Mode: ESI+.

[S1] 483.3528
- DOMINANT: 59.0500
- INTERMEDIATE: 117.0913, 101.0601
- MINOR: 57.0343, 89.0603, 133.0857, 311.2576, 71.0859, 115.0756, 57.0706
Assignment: [M+H]+ of C24H50O9; best candidate, uncertain: PPG (8), CC(O)COC(C)COC(C)COC(C)COC(C)COC(C)COC(C)COC(C)CO. Likely class: Organooxygen compounds. (p = 0.58). Retention 16.7 min.
Annotated peaks: 117.0913 C6H13O2+ | 101.0601 C5H9O2+ | 89.0603 C4H9O2+ | 59.0500 C3H7O+ | 57.0343 C3H5O+
Ranked candidates for C24H50O9 [M+H]+: PPG (8), CC(O)COC(C)COC(C)COC(C)COC(C)COC(C)COC(C)COC(C)CO: 58% | none of these: 42%

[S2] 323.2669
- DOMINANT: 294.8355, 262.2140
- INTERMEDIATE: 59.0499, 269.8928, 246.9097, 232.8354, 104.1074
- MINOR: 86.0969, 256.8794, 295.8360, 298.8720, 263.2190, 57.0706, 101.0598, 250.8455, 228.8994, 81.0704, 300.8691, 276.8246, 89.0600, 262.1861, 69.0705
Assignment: Low-mass fragments fit 104.1074 C5H14NO+, 101.0598 C5H9O2+, 86.0969 C5H12N+, 81.0704 C6H9+. Retention 16.6 min.

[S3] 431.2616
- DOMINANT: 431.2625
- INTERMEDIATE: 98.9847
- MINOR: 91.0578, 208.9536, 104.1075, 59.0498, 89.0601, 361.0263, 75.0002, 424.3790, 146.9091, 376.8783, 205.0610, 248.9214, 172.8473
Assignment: Likely formula C20H40O8 ([M+Na]+, ion C20H40NaO8+). Likely class: Carboxylic acids and derivatives. Another ion of the same compound would help confirm this. (p = 0.89). Retention 16.6 min.
Annotated peaks: 431.2625 C20H40NaO8+ precursor | 89.0601 C4H9O2+ | 59.0498 C3H7O+

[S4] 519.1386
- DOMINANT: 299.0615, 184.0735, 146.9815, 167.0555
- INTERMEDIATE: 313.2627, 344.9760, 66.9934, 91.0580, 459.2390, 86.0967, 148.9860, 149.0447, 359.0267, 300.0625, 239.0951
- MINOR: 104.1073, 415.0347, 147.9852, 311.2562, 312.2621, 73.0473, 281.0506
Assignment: Likely metal adduct ion. (p = 0.97). Retention 16.6 min.

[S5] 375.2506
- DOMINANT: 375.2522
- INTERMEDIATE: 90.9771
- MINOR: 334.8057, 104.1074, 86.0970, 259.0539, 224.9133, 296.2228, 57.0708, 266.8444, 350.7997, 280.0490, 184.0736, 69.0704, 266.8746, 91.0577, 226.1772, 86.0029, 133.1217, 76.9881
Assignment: Low-mass fragments fit 104.1074 C5H14NO+, 86.0970 C5H12N+, 69.0704 C5H9+. Possible markers: 104.1074 (choline). Retention 16.9 min.

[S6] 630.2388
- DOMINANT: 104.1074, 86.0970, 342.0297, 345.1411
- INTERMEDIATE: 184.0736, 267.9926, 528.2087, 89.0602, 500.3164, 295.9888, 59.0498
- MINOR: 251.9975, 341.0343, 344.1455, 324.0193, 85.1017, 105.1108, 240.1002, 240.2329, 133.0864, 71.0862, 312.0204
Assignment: Low-mass fragments fit 133.0864 C6H13O3+, 104.1074 C5H14NO+, 89.0602 C4H9O2+, 86.0970 C5H12N+, 85.1017 C6H13+, 71.0862 C5H11+, 59.0498 C3H7O+. Possible markers: 104.1074 (choline), 89.0602 (polyethylene glycol unit). Retention 16.9 min.

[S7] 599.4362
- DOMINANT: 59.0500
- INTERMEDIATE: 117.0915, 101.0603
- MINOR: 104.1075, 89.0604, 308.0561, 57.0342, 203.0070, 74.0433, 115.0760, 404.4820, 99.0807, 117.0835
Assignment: Tentatively CC(O)COC(C)COC(C)COC(C)COC(C)COCC(C)OCC(C)OCC(C)OCC(C)OCC(C)O or a related isomer (C30H62O11, [M+H]+). Likely class: Organooxygen compounds. (p = 0.52). Retention 16.7 min.
Annotated peaks: 117.0915 C6H13O2+ | 115.0760 C6H11O2+ | 101.0603 C5H9O2+ | 89.0604 C4H9O2+ | 59.0500 C3H7O+ | 57.0342 C3H5O+
Ranked candidates for C30H62O11 [M+H]+: PPG (10), CC(O)COC(C)COC(C)COC(C)COC(C)COC(C)COC(C)COC(C)COC(C)COC(C)CO: 30% | CC(O)COC(C)COC(C)COC(C)COC(C)COCC(C)OCC(C)OCC(C)OCC(C)OCC(C)O: 13% | none of these: 57%

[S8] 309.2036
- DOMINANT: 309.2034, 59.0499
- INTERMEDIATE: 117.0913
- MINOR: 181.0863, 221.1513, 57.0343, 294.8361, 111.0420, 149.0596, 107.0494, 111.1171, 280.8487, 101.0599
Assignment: [M+Na]+ of C16H30O4; best candidate, uncertain: 2,2,4-Trimethyl-1,3-pentadienol diisobutyrate, CC(C)C(=O)OCC(C)(C)C(OC(=O)C(C)C)C(C)C. (p = 0.52). Retention 16.9 min.
Annotated peaks: 309.2034 C16H30NaO4+ precursor | 221.1513 C12H22NaO2+ | 117.0913 C6H13O2+ | 111.1171 C8H15+ | 111.0420 C4H8NaO2+ | 107.0494 C7H7O+ | 59.0499 C3H7O+ | 57.0343 C3H5O+
Ranked candidates for C16H30O4 [M+Na]+: 2,2,4-Trimethyl-1,3-pentadienol diisobutyrate, CC(C)C(=O)OCC(C)(C)C(OC(=O)C(C)C)C(C)C: 52% | none of these: 48%

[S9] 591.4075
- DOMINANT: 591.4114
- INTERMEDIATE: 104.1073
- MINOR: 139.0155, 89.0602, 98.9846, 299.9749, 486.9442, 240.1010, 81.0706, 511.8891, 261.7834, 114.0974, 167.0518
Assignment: Low-mass fragments fit 104.1073 C5H14NO+, 89.0602 C4H9O2+. Possible markers: 104.1073 (choline), 89.0602 (polyethylene glycol unit). Retention 16.6 min.

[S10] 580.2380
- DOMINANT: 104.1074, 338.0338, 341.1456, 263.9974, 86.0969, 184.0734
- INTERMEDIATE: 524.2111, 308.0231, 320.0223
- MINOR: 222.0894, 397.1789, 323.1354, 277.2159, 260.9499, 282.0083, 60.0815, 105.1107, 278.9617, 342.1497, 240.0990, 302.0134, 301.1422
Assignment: Low-mass fragments fit 104.1074 C5H14NO+, 86.0969 C5H12N+, 60.0815 C3H10N+. Possible markers: 104.1074 (choline). Retention 16.9 min.

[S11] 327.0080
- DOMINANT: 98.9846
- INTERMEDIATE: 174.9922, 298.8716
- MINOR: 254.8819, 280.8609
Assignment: Best ion formula, uncertain: C9H19Cl3O4P+. Likely class: Organic phosphoric acids and derivatives. (p = 0.66). Retention 16.7 min.
Ranked candidates for C9H18Cl3O4P [M+H]+: Tris(1-chloro-2-propyl)phosphate, CC(CCl)OP(=O)(OC(C)CCl)OC(C)CCl: 22% | none of these: 78%

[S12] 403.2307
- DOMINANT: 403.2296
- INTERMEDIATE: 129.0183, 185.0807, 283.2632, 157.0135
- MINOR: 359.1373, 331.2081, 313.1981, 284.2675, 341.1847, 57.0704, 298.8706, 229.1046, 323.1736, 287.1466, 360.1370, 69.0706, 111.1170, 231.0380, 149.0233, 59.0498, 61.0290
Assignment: Low-mass fragments fit 157.0135 C6H5O5+, 149.0233 C8H5O3+, 111.1170 C8H15+, 61.0290 C2H5O2+, 59.0498 C3H7O+, 57.0704 C4H9+. Retention 16.6 min.

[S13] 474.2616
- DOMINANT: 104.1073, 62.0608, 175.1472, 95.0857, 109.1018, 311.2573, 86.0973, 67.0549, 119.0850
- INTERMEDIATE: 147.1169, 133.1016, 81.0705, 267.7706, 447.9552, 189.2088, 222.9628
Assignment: Probably LPE 18:4, C23H40NO7P, as [M+H]+. This scan alone may not settle the call. (p = 0.73). Retention 16.7 min.
Annotated peaks: 147.1169 C11H15+ | 133.1016 C10H13+ | 119.0850 C9H11+ | 109.1018 C8H13+ | 104.1073 C5H14NO+ | 95.0857 C7H11+ | 86.0973 C5H12N+ | 81.0705 C6H9+ | 67.0549 C5H7+ | 62.0608 C2H8NO+

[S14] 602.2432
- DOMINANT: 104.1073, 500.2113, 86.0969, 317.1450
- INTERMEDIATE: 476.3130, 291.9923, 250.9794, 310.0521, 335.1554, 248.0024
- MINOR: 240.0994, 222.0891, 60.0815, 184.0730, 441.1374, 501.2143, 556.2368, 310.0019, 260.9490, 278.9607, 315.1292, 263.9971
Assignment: Low-mass fragments fit 104.1073 C5H14NO+, 86.0969 C5H12N+. Possible markers: 104.1073 (choline). Retention 16.7 min.

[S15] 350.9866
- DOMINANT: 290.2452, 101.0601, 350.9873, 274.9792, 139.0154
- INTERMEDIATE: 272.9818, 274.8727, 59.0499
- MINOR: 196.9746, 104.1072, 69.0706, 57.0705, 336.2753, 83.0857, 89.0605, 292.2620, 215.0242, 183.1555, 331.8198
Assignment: Best ion formula, uncertain: C9H18Cl3NaO4P+. The selected precursor is its M+2 isotope peak. Retention 16.8 min.

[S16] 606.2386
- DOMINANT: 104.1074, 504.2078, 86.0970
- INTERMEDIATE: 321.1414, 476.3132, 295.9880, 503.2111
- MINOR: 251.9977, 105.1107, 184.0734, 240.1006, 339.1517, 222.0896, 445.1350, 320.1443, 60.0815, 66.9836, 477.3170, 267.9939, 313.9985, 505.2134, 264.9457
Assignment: Low-mass fragments fit 104.1074 C5H14NO+, 86.0970 C5H12N+, 60.0815 C3H10N+. Possible markers: 104.1074 (choline). Retention 16.8 min.

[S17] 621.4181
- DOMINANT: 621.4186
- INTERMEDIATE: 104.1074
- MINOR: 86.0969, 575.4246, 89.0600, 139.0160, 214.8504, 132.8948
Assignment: Low-mass fragments fit 104.1074 C5H14NO+, 89.0600 C4H9O2+, 86.0969 C5H12N+. Possible markers: 104.1074 (choline). Retention 16.8 min.

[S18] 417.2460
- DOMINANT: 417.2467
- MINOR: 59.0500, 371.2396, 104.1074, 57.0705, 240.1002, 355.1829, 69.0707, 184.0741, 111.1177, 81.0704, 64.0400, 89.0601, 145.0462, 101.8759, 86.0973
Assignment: Low-mass fragments fit 104.1074 C5H14NO+, 89.0601 C4H9O2+, 81.0704 C6H9+, 57.0705 C4H9+. Possible markers: 104.1074 (choline), 89.0601 (polyethylene glycol unit). Retention 16.7 min.

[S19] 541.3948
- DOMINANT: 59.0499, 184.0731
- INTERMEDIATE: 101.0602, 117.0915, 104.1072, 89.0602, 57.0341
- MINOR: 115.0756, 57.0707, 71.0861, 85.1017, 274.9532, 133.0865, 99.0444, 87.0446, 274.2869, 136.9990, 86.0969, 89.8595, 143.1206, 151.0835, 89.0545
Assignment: Low-mass fragments fit 117.0915 C6H13O2+, 115.0756 C6H11O2+, 104.1072 C5H14NO+, 101.0602 C5H9O2+, 89.0602 C4H9O2+, 57.0341 C3H5O+. Retention 16.6 min.

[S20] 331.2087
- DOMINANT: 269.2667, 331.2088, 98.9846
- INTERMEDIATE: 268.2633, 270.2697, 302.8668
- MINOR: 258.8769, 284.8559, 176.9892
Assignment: Composition C15H32NaO6+; not identified further. Another ion of the same compound would help confirm this. Some main peaks are unassigned, so the spectrum may be mixed. Retention 16.7 min.

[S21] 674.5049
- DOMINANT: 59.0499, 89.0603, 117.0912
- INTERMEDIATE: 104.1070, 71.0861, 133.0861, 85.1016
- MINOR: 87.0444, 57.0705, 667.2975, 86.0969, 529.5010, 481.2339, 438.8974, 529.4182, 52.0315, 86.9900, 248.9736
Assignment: Best ion formula, uncertain: C33H72NO12+. Likely class: Organooxygen compounds. (p = 0.77). Retention 16.9 min.
Annotated peaks: 133.0861 C6H13O3+ | 117.0912 C6H13O2+ | 89.0603 C4H9O2+ | 87.0444 C4H7O2+ | 85.1016 C6H13+ | 71.0861 C5H11+ | 59.0499 C3H7O+ | 57.0705 C4H9+

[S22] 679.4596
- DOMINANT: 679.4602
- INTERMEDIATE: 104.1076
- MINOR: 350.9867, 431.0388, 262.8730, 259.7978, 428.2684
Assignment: Best ion formula, uncertain: C33H68NaO12+. Another ion of the same compound would help confirm this. Retention 16.8 min.

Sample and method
Organism: Bathymodiolus gladius
Instrument: Q Exactive
Study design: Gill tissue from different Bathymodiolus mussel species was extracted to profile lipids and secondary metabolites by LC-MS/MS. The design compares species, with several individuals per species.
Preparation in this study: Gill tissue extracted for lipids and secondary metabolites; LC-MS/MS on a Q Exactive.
Sample metadata: material: gill tissue
Project: Bathymodiolus comp
Keywords: metabolomics
